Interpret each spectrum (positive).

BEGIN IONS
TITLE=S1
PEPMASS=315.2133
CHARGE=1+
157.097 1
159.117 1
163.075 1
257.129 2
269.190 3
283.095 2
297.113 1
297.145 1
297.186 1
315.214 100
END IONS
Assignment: The ion is C15H32NaO5+. This ion alone may not settle the call. RT = 7.0 min

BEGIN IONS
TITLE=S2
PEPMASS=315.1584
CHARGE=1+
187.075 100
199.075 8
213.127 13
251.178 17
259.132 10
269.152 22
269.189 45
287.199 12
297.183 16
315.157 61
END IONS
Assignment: [M+H]+ of C19H22O4; best candidate, uncertain: CC(=O)c1ccc2c(c1)C(=O)CC1C(C)(C(=O)O)CCCC21C. Class: Prenol lipids. Estimated probability 0.52. RT = 7.3 min.
Peak assignments: 187.075 = C12H11O2+ loss of C7H12O2 | 199.075 = C13H11O2+ loss of C6H12O2 | 213.127 = C15H17O+ loss of C4H6O3 | 259.132 = C16H19O3+ loss of C3H4O | 315.157 = precursor
Candidates for C19H22O4 [M+H]+, with the chance of each: CC(=O)c1ccc2c(c1)C(=O)CC1C(C)(C(=O)O)CCCC21C 52% | not listed 48%

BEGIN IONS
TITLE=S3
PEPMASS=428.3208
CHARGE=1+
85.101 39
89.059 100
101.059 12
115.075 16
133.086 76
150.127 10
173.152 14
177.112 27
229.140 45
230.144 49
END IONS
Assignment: C20H46NO8+; most likely C20H42O8 as [M+NH4]+. No structure assigned. A better scan would help confirm this. Estimated probability 0.71. RT = 7.3 min.
Peak assignments: 85.101 = C6H13+ | 89.059 = C4H9O2+ | 101.059 = C5H9O2+ | 115.075 = C6H11O2+ | 133.086 = C6H13O3+ | 150.127 = C10H16N+ | 173.152 = C10H21O2+ | 177.112 = C8H17O4+
Candidates for C20H42O8 [M+NH4]+, with the chance of each: CCCCCCOCCOCCOCCOCCOCCOCCOCCO 12% | CCC(C)CCOCCOCCOCCOCCOCCOCCOCCO 4% | CC(C)(C)CCOCCOCCOCCOCCOCCOCCOCCO 3% | not listed 81%

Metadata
Source given for the study: environmental samples
Acquired on: LTQ Orbitrap Elite
Material: sea spray aerosol on filter
Data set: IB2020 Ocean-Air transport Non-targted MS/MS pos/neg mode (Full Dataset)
